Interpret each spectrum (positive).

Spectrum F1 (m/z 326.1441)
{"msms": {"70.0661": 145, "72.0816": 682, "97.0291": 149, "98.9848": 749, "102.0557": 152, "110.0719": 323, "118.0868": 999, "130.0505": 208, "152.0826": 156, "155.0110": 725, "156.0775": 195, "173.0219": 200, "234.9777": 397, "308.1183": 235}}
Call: Tentative composition C12H24NO9+. This ion alone may not settle the call. Elutes at 1.8 min.

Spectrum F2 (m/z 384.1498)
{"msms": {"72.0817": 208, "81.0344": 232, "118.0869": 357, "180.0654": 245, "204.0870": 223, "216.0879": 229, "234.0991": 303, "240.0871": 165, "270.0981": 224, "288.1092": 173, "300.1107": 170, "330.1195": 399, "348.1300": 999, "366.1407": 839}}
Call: Precursor loses H2O to 366.1407, 2 H2O to 348.1300, 3 H2O to 330.1195, C6H12O6 to 204.0870. Fragments with one fitting formula: 118.0869 C5H12NO2+, 81.0344 C5H5O+. Formula: undetermined. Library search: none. Elutes at 1.9 min.

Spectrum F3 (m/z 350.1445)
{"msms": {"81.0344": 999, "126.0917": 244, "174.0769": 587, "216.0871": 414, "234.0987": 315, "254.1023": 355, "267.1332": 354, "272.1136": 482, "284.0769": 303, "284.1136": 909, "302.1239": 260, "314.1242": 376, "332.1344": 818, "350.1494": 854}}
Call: Precursor loses 2 H2O to 314.1242. Fragments with one fitting formula: 174.0769 C7H12NO4+, 126.0917 C7H12NO+, 81.0344 C5H5O+. Formula: undetermined. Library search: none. Elutes at 1.9 min.

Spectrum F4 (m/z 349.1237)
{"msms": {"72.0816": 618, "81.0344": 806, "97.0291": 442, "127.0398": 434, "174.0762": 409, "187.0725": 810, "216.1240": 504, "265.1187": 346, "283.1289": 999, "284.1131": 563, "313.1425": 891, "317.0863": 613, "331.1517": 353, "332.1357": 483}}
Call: Tentative composition C13H21N2O9+. Elutes at 1.9 min.
Assigned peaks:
- 72.0816 = C4H10N+
- 81.0344 = C5H5O+
- 97.0291 = C5H5O2+
- 127.0398 = C6H7O3+
- 174.0762 = C7H12NO4+
- 187.0725 = C7H11N2O4+
- 216.1240 = C10H18NO4+

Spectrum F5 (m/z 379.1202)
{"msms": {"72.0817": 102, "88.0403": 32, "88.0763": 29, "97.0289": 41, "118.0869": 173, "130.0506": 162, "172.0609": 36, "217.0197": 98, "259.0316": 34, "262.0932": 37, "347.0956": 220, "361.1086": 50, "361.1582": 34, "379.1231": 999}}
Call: Precursor loses CH4O to 347.0956. Fragments with one fitting formula: 130.0506 C5H8NO3+, 118.0869 C5H12NO2+, 97.0289 C5H5O2+, 88.0763 C4H10NO+. Formula: undetermined. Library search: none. Elutes at 1.8 min.

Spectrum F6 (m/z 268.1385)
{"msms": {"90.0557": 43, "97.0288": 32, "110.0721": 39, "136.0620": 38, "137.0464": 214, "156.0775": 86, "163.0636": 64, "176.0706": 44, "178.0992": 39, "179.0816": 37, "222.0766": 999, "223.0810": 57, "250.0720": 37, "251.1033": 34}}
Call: Fragments with one fitting formula: 156.0775 C6H10N3O2+. Formula: undetermined. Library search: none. Elutes at 1.8 min.

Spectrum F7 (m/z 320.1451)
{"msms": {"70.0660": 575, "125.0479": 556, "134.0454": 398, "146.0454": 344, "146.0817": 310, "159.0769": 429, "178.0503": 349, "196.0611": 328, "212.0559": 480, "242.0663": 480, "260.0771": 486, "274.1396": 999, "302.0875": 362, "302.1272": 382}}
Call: Ion C12H22N3O7+, likely [M+H]+ of C12H21N3O7; structure open. Likely class: Carboxylic acids and derivatives. Elutes at 1.9 min.
Assigned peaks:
- 70.0660 = C4H8N+
- 125.0479 = C6H7NO2+•
- 134.0454 = C4H8NO4+
- 146.0454 = C5H8NO4+
- 146.0817 = C6H12NO3+
- 159.0769 = C6H11N2O3+
- 178.0503 = C9H8NO3+
- 196.0611 = C9H10NO4+
- 212.0559 = C9H10NO5+
- 242.0663 = C10H12NO6+ (C2H10N2O lost)
- 260.0771 = C10H14NO7+ (C2H8N2 lost)

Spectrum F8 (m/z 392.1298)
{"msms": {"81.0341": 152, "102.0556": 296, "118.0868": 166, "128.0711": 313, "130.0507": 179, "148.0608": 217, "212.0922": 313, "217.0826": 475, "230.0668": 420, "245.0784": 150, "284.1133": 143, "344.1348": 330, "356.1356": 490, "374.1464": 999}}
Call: Composition C14H22N3O10+; not identified further. Elutes at 1.9 min.
Assigned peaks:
- 81.0341 = C5H5O+
- 102.0556 = C4H8NO2+
- 118.0868 = C5H12NO2+
- 128.0711 = C6H10NO2+
- 130.0507 = C5H8NO3+
- 148.0608 = C5H10NO4+
- 212.0922 = C10H14NO4+
- 217.0826 = C8H13N2O5+
- 230.0668 = C9H12NO6+
- 245.0784 = C9H13N2O6+
- 284.1133 = C13H18NO6+

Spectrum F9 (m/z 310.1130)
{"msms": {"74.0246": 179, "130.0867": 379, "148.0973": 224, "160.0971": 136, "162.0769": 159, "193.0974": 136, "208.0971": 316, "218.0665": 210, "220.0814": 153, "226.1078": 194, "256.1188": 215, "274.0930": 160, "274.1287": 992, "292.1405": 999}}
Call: Ion C11H20NO9+, likely [M+H]+ of C11H19NO9; structure open. Elutes at 1.9 min.

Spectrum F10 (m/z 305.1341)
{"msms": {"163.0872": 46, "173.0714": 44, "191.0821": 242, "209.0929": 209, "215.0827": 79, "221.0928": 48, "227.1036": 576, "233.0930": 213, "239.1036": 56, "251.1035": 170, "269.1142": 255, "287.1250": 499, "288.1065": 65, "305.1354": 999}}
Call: Likely Deoxyfructosazine, OCC(O)C(O)Cc1cnc(C(O)C(O)C(O)CO)cn1 or a close isomer (C12H20N2O7, [M+H]+). Likely class: Diazines. Elutes at 1.9 min.
Assigned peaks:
- 163.0872 = C9H11N2O+
- 173.0714 = C10H9N2O+
- 191.0821 = C10H11N2O2+
- 209.0929 = C10H13N2O3+ (C2H8O4 lost)
- 215.0827 = C12H11N2O2+ (H10O5 lost)
- 221.0928 = C11H13N2O3+ (CH8O4 lost)
- 227.1036 = C10H15N2O4+ (C2H6O3 lost)
- 233.0930 = C12H13N2O3+ (H8O4 lost)
- 239.1036 = C11H15N2O4+ (CH6O3 lost)
- 251.1035 = C12H15N2O4+ (3 H2O lost)
- 269.1142 = C12H17N2O5+ (2 H2O lost)
- 287.1250 = C12H19N2O6+ (H2O lost)
- 305.1354 = precursor
Chance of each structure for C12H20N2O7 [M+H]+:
- Deoxyfructosazine, OCC(O)C(O)Cc1cnc(C(O)C(O)C(O)CO)cn1, p=11%
- OCC(O)C(O)Cc1cncc(C(O)C(O)C(O)CO)n1, p=11%
- not listed, p=78%

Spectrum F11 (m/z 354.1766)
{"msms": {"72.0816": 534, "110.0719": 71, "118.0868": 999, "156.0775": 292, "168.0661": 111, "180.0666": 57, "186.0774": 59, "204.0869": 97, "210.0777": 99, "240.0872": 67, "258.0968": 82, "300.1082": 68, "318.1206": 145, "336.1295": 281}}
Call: Tentative composition C14H28NO9+. Elutes at 1.8 min.
Assigned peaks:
- 72.0816 = C4H10N+
- 118.0868 = C5H12NO2+
- 168.0661 = C8H10NO3+
- 180.0666 = C9H10NO3+
- 186.0774 = C8H12NO4+
- 204.0869 = C8H14NO5+
- 240.0872 = C11H14NO5+

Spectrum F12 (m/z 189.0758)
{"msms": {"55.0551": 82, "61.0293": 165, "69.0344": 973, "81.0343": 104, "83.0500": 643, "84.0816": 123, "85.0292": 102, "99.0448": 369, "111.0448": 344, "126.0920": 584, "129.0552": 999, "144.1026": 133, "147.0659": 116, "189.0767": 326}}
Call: Precursor loses C2H2O to 147.0659, C2H4O2 to 129.0552. Fragments with one fitting formula: 147.0659 C6H11O4+, 129.0552 C6H9O3+, 126.0920 C7H12NO+, 111.0448 C6H7O2+, 99.0448 C5H7O2+, 85.0292 C4H5O2+, 84.0816 C5H10N+, 83.0500 C5H7O+, 81.0343 C5H5O+, 69.0344 C4H5O+. Formula: undetermined. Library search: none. Elutes at 1.9 min.

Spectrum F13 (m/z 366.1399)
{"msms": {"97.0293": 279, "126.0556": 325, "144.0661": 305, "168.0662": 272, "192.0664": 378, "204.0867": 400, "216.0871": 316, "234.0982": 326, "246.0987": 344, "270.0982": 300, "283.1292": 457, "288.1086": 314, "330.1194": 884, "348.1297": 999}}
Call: Precursor loses 2 H2O to 330.1194, C5H8O4 to 234.0982. Fragments with one fitting formula: 168.0662 C8H10NO3+, 144.0661 C6H10NO3+, 126.0556 C6H8NO2+, 97.0293 C5H5O2+. Formula: undetermined. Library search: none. Elutes at 1.9 min.

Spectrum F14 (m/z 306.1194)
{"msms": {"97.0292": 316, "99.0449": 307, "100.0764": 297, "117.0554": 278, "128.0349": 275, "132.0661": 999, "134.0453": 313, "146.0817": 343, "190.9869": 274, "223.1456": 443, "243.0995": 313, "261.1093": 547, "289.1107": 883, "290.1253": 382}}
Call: Fragments with one fitting formula: 146.0817 C6H12NO3+, 132.0661 C5H10NO3+, 128.0349 C5H6NO3+, 117.0554 C5H9O3+, 100.0764 C5H10NO+, 99.0449 C5H7O2+, 97.0292 C5H5O2+. Formula: undetermined. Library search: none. Elutes at 1.9 min.

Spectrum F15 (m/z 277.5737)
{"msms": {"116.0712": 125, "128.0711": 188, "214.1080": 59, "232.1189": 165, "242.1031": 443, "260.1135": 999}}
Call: Formula: undetermined. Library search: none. Elutes at 1.9 min.

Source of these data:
Source given for the study: cereal vinegar sediment (food)
Acquired on: Q Exactive HF-X
Preparation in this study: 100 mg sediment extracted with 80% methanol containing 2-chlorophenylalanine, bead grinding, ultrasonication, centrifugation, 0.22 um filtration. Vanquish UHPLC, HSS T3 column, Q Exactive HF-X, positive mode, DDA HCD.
Study design: Untargeted LC-MS/MS profiling of the metabolite composition of cereal vinegar sediment, a precipitate from traditional grain vinegar. Runs are replicate extracts of the same sediment in positive mode; the hepatoprotective mouse study is not part of these runs.
Extract: 80% methanol
Material: cereal vinegar sediment
Method: positive mode, HSS T3, Q Exactive HF-X
Data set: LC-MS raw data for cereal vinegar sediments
